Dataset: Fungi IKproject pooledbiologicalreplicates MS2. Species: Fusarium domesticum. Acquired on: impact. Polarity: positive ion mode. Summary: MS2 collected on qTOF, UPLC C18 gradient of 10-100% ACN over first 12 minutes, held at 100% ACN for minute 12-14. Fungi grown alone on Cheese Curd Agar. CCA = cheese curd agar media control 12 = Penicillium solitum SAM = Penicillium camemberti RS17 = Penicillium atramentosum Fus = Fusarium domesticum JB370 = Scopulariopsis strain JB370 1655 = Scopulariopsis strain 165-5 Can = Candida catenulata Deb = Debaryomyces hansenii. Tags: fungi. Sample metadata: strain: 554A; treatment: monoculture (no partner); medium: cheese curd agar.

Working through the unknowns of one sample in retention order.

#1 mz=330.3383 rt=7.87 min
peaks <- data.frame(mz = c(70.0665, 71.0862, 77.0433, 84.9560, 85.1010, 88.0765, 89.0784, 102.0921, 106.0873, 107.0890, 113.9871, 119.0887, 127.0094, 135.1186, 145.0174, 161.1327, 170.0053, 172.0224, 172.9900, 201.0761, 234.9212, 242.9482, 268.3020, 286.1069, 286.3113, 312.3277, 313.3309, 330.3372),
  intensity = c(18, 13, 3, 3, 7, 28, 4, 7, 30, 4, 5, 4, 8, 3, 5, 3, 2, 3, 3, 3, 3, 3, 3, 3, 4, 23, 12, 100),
  ion = c("C4H8N+", "C5H11+", NA, NA, "C6H13+", "C4H10NO+", NA, "C5H12NO+", "C4H12NO2+", NA, NA, NA, NA, "C10H15+", NA, NA, NA, NA, NA, NA, NA, NA, "C18H38N+ (C2H6O2 lost)", NA, "C18H40NO+ (C2H4O lost)", "C20H42NO+ (H2O lost)", NA, "C20H44NO2+ precursor"))
-> C20H44NO2+; most likely C20H43NO2 as [M+H]+. No structure assigned. Estimated probability 0.76.
Structure candidates, most likely first: 2-[hexadecyl(2-hydroxyethyl)amino]ethanol, CCCCCCCCCCCCCCCCN(CCO)CCO as [M+H]+ 32% | eicosanoate, CCCCCCCCCCCCCCCCCCCC(=O)O as [M+NH4]+ 5% | other 63%

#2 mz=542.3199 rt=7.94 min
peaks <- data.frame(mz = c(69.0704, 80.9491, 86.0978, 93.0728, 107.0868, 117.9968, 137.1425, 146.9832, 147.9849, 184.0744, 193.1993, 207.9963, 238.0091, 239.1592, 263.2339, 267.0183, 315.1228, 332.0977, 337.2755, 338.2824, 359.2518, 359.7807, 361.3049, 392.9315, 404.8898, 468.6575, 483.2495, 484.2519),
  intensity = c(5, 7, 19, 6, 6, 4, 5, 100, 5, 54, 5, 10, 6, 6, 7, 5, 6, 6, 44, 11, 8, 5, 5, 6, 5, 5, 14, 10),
  ion = c("C5H9+", NA, "C5H12N+", NA, "C8H11+", NA, NA, "C2H5NaO4P+", NA, NA, NA, NA, "C4H10NNaO7P+", NA, "C16H32NaO+", NA, NA, NA, "C21H37O3+", NA, NA, NA, NA, NA, NA, NA, "C23H41NaO7P+ (C3H9N lost)", NA))
-> A weak lead: LPC 18:2, C26H50NO7P, [M+Na]+. Estimated probability 0.63.

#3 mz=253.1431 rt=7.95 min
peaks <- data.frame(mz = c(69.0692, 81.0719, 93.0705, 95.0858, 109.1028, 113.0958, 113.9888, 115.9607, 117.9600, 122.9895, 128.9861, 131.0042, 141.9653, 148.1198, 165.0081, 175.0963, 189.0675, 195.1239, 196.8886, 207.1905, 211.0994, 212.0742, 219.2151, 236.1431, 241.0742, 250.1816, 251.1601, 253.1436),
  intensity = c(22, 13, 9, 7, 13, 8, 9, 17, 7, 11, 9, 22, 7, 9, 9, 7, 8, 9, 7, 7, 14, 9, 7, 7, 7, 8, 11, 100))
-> Best ion formula, uncertain: C14H21O4+. This spectrum alone may not be enough to confirm it.

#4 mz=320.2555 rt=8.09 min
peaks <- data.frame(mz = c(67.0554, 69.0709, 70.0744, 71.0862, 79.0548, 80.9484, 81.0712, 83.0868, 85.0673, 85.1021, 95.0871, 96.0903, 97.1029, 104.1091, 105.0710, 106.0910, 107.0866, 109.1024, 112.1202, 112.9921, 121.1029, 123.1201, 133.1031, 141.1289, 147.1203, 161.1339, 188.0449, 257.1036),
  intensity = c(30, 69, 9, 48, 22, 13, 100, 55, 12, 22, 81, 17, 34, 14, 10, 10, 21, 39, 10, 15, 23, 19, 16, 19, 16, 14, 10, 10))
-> Formula candidates: C15H34N3O4+, score 0.10. Fragments with one fitting formula: 141.1289 C9H17O+, 109.1024 C8H13+, 107.0866 C8H11+, 105.0710 C8H9+, 95.0871 C7H11+, 85.1021 C6H13+, 83.0868 C6H11+, 81.0712 C6H9+, 79.0548 C6H7+, 71.0862 C5H11+, 69.0709 C5H9+, 67.0554 C5H7+.

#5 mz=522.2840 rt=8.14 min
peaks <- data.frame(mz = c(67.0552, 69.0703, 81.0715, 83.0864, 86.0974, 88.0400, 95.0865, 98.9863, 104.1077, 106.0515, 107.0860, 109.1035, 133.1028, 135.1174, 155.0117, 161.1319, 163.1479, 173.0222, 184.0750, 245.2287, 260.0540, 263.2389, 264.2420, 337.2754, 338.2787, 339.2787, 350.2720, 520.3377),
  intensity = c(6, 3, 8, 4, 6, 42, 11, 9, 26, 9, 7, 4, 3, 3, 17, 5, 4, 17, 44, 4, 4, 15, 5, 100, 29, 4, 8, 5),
  ion = c("C5H7+", NA, NA, "C6H11+", "C5H12N+", "C3H6NO2+", "C7H11+", NA, "C5H14NO+", NA, "C8H11+", NA, NA, NA, "C3H8O5P+", "C12H17+", NA, "C3H10O6P+", NA, NA, NA, "C18H31O+", NA, "C21H37O3+", NA, NA, "C21H36NO3+", NA))
-> A weak lead: LPS 18:2, C24H44NO9P, [M+H]+. Estimated probability 0.69.

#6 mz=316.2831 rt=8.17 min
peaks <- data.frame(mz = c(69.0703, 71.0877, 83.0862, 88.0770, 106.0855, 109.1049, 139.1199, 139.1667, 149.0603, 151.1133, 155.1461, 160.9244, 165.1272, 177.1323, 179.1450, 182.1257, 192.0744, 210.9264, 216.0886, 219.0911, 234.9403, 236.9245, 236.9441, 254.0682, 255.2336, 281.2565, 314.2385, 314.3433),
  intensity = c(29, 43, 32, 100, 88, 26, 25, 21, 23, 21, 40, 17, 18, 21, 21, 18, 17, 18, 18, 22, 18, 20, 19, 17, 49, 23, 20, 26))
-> Formula candidates: C18H38NO3+, score 0.27. Fragments with one fitting formula: 106.0855 C4H12NO2+, 88.0770 C4H10NO+, 83.0862 C6H11+, 69.0703 C5H9+.

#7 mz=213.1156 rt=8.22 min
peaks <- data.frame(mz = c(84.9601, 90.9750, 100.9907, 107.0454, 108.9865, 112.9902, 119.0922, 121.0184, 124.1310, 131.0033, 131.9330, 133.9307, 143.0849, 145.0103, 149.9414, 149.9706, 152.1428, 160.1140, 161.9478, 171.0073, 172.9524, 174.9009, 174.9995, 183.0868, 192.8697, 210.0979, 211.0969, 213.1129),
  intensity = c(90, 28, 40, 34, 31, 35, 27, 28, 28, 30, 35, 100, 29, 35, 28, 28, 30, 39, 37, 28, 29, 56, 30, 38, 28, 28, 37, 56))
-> Not annotated.

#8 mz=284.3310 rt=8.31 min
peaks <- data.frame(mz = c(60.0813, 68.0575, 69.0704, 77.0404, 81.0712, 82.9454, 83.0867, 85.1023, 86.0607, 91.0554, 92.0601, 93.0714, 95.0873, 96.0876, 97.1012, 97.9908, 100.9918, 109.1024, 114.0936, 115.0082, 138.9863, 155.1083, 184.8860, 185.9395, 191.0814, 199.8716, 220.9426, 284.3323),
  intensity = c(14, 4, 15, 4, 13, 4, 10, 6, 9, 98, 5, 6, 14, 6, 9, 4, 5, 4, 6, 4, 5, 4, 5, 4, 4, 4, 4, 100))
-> Best ion formula, uncertain: C19H42N+.

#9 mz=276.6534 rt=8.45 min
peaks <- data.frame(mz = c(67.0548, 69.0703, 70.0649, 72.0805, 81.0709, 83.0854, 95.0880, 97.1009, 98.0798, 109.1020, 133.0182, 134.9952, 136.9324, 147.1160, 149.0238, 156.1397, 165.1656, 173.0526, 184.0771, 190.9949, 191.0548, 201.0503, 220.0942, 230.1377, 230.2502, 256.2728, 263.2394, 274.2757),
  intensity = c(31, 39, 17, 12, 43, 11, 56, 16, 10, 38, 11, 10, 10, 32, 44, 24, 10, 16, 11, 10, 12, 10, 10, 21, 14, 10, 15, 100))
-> Fragments with one fitting formula: 72.0805 C4H10N+, 70.0649 C4H8N+, 69.0703 C5H9+, 67.0548 C5H7+.

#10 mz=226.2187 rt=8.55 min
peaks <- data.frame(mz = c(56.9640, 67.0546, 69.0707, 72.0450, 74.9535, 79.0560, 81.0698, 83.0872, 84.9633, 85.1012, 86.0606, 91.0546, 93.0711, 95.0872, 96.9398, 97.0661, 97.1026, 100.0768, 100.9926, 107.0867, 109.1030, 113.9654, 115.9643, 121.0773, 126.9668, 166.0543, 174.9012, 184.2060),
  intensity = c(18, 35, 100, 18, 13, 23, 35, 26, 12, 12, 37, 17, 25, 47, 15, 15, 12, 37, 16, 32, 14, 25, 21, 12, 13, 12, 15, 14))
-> Fragments with one fitting formula: 100.0768 C5H10NO+, 97.1026 C7H13+, 97.0661 C6H9O+, 86.0606 C4H8NO+, 72.0450 C3H6NO+, 69.0707 C5H9+, 67.0546 C5H7+.

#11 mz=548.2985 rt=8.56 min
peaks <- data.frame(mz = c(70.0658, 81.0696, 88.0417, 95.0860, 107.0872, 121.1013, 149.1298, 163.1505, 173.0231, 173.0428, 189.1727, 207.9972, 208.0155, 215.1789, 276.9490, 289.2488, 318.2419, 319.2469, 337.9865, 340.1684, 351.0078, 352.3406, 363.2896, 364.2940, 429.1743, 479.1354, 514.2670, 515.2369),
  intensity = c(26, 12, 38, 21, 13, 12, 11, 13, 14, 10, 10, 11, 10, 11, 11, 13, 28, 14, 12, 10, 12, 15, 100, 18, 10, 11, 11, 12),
  ion = c("C4H8N+", "C6H9+", NA, "C7H11+", "C8H11+", "C9H13+", NA, NA, NA, NA, NA, NA, "C9H7NO3P+", "C16H23+", NA, NA, "C20H32NO2+", "C17H35O5+", NA, "C17H27NO4P+", NA, NA, "C23H39O3+", NA, NA, NA, "C26H43O8P+•", NA))
-> C26H47NO9P+; most likely C26H46NO9P as [M+H]+. No structure assigned. Class: Glycerophospholipids. Estimated probability 0.72.

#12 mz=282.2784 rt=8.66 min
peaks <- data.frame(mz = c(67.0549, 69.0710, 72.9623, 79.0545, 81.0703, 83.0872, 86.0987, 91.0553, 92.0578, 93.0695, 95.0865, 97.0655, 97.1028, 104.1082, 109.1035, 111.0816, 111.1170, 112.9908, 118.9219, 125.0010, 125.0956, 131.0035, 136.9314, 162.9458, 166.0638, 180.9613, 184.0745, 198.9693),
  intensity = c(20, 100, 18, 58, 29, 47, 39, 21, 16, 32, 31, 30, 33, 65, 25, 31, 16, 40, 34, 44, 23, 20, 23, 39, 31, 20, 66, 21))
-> Fragments with one fitting formula: 111.1170 C8H15+, 111.0816 C7H11O+, 104.1082 C5H14NO+, 95.0865 C7H11+, 81.0703 C6H9+, 79.0545 C6H7+, 69.0710 C5H9+, 67.0549 C5H7+.

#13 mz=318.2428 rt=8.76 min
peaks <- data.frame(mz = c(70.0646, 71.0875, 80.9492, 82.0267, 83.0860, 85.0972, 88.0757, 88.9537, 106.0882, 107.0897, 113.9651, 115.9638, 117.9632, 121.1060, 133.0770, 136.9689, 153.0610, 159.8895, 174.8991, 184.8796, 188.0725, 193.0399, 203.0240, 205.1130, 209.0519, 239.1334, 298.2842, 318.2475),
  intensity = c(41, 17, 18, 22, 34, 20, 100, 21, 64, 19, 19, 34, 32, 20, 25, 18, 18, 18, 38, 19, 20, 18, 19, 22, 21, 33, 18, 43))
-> The ion is C20H32NO2+. Much of the strong signal is not assigned to this ion.

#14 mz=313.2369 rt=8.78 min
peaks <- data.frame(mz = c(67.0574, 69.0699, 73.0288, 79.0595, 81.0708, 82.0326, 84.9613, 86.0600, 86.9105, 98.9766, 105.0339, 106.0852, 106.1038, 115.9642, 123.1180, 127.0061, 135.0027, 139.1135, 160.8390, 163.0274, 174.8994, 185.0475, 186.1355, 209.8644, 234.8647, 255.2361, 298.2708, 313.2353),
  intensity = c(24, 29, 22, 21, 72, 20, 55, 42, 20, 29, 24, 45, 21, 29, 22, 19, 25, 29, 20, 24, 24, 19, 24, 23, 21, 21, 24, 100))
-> Fragments with one fitting formula: 139.1135 C9H15O+, 123.1180 C9H15+, 86.0600 C4H8NO+, 81.0708 C6H9+, 73.0288 C3H5O2+, 69.0699 C5H9+.

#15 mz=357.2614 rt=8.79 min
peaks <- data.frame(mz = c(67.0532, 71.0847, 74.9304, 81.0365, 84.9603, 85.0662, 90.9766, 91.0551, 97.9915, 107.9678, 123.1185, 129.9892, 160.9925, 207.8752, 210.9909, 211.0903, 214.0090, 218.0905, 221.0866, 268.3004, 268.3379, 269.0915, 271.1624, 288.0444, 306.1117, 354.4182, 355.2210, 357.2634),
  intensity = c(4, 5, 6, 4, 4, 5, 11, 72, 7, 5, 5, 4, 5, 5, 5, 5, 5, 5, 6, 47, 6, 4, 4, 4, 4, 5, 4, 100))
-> Fragments with one fitting formula: 123.1185 C9H15+, 91.0551 C7H7+, 85.0662 C5H9O+, 71.0847 C5H11+.
